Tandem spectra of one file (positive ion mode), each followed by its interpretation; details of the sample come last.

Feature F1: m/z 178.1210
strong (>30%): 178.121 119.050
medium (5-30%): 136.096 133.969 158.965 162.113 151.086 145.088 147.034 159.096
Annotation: The ion is C11H16NO+. This scan alone may not settle the call. RT = 14.1 min

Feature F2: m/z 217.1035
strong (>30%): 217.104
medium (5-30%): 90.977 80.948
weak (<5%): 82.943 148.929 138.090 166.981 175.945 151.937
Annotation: Reads as inorganic or metal-containing ion. RT = 14.1 min

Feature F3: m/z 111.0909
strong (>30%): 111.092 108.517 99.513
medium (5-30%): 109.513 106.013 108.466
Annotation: Best ion formula, uncertain: C6H11N2+. This scan alone may not settle the call. RT = 14.2 min

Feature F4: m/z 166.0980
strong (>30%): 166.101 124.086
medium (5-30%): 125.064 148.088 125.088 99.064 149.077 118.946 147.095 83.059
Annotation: Losses from the precursor: H2O to 148.088, C2H2O to 124.086. Candidate ion formulas, none certain: C8H12N3O+, score 0.11. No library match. RT = 14.2 min

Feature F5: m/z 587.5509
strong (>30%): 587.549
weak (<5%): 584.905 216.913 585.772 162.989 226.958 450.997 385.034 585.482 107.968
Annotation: Best ion formula, uncertain: C36H72N2NaO2+. This ion alone may not settle the call. RT = 14.2 min

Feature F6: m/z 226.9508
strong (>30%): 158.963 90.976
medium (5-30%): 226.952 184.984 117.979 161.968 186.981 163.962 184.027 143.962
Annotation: Reads as inorganic or metal-containing ion. RT = 14.2 min

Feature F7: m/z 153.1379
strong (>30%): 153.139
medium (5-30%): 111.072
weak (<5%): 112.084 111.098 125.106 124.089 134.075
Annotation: Best ion formula, uncertain: C9H17N2+. RT = 14.2 min

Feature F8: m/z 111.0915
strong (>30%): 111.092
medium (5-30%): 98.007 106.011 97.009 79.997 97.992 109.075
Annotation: Best ion formula, uncertain: C6H11N2+. RT = 14.2 min

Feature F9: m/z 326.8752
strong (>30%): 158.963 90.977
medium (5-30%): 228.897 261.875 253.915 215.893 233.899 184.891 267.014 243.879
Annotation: Reads as inorganic or metal-containing ion. This scan alone may not settle the call. RT = 14.4 min

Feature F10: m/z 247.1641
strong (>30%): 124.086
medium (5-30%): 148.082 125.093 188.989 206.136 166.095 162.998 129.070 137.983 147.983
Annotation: Best ion formula, uncertain: C12H19N6+. This scan alone may not settle the call. RT = 14.4 min.
Fragment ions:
124.086 = C6H10N3+
166.095 = C6H10N6+•

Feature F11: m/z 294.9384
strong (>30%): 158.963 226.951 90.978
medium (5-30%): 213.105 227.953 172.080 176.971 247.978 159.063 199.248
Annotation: Likely salt cluster ion: C4O4F6Na3+. RT = 14.4 min

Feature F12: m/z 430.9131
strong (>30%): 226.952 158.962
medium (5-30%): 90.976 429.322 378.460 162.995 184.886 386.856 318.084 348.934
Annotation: Reads as inorganic or metal-containing ion. RT = 14.5 min

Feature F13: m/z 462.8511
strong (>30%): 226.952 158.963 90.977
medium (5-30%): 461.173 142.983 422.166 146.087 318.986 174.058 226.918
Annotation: Reads as inorganic or metal-containing ion. This scan alone may not settle the call. RT = 14.5 min

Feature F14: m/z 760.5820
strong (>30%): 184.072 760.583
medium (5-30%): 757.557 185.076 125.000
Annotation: Ion C42H83NO8P+, likely [M+H]+ of C42H82NO8P; structure open. Class: Glycerophospholipids. RT = 14.6 min.
Fragment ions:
125.000 = C2H6O4P+
184.072 = C5H15NO4P+
760.583 = C42H83NO8P+ precursor

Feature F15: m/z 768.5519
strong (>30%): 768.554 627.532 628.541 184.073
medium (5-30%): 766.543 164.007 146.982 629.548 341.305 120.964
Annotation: Best ion formula, uncertain: C43H79NO8P+. Class: Glycerophospholipids. RT = 14.6 min.
Fragment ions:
184.073 = C5H15NO4P+
341.305 = C21H41O3+
627.532 = C41H71O4+
628.541 = C37H75NO4P+
629.548 = C41H73O4+
768.554 = C43H79NO8P+ precursor

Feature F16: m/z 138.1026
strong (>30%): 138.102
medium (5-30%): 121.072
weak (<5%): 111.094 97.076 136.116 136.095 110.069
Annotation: Best ion formula, uncertain: C7H12N3+. RT = 14.7 min

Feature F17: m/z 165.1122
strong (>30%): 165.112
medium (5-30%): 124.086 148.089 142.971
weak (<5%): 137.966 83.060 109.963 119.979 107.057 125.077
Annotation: Best ion formula, uncertain: C8H13N4+. This scan alone may not settle the call. RT = 14.7 min

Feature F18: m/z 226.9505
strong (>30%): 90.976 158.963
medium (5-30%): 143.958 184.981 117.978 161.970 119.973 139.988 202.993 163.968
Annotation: Reads as inorganic or metal-containing ion. RT = 14.7 min

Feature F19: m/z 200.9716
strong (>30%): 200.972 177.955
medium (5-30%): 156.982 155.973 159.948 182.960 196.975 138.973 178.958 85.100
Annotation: Best ion formula, uncertain: C9H3ClNaO2+. RT = 14.7 min

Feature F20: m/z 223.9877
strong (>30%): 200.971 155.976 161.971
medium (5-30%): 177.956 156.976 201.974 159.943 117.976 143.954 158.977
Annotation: Reads as inorganic or metal-containing ion. RT = 14.7 min

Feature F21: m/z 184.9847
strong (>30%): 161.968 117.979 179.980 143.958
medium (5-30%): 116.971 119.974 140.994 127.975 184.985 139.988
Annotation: Reads as inorganic or metal-containing ion. RT = 14.8 min

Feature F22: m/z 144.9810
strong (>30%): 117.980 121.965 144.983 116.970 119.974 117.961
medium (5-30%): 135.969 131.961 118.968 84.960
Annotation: Reads as inorganic or metal-containing ion. RT = 14.8 min

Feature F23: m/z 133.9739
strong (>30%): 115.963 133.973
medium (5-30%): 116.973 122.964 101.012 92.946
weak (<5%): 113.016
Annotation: Reads as inorganic or metal-containing ion. RT = 14.8 min

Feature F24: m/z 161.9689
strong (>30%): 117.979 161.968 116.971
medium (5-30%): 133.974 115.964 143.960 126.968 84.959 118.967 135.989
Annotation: Reads as inorganic or metal-containing ion. RT = 14.8 min

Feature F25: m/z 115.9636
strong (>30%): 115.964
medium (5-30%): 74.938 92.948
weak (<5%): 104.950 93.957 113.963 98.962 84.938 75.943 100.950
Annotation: Reads as inorganic or metal-containing ion. This scan alone may not settle the call. RT = 14.8 min

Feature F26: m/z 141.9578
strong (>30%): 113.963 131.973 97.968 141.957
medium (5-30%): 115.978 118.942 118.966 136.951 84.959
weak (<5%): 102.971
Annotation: Reads as inorganic or metal-containing ion. RT = 14.8 min

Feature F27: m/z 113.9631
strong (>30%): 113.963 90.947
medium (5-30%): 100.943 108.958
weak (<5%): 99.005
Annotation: Reads as inorganic or metal-containing ion. RT = 14.9 min

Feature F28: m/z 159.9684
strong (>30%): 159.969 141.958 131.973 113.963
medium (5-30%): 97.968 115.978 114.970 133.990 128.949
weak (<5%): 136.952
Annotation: Reads as inorganic or metal-containing ion. RT = 14.9 min

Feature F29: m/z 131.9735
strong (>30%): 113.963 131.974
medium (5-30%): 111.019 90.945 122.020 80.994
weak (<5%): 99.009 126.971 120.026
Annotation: Reads as inorganic or metal-containing ion. RT = 14.9 min

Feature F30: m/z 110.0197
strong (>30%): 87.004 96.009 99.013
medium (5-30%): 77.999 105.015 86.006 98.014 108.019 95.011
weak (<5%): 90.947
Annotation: Likely magnesium adduct ion: MgC2H7O2Na+. This scan alone may not settle the call. RT = 14.9 min

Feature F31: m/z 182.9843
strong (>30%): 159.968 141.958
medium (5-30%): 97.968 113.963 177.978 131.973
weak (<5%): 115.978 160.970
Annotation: Reads as inorganic or metal-containing ion. RT = 14.9 min

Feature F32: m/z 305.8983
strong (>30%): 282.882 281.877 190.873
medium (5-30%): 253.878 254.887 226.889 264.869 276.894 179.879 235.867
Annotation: Reads as inorganic or metal-containing ion. This scan alone may not settle the call. RT = 14.9 min

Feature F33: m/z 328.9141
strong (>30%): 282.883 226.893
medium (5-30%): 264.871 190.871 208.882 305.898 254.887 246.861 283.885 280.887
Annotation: Reads as inorganic or metal-containing ion. RT = 14.9 min

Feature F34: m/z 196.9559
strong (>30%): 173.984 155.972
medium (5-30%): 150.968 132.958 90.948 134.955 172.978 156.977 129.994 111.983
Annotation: Reads as inorganic or metal-containing ion. RT = 15.0 min

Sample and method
Species: Mus musculus
Acquired on: maXis
Run details: health: autism spectrum disorder model
Data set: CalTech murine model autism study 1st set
